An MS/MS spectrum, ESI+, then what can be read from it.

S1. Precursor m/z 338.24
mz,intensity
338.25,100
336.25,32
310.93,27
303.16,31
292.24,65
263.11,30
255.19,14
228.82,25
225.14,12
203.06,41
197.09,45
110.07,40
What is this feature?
Tentative composition C18H32N3O3+. This scan alone may not settle the call. tR 4.5 min.

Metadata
Sample origin: Homo sapiens
Mass spectrometer: maXis
Study design: Skin swab samples were collected from 17 facial spots of one volunteer every day for 10 days to map the skin surface chemistry over time. Beauty products used by the subject were also analysed to relate skin molecules to product exposure.
Preparation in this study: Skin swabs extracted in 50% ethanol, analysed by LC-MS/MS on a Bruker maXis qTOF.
This injection: material: facial skin swab; time: day 7
Dataset: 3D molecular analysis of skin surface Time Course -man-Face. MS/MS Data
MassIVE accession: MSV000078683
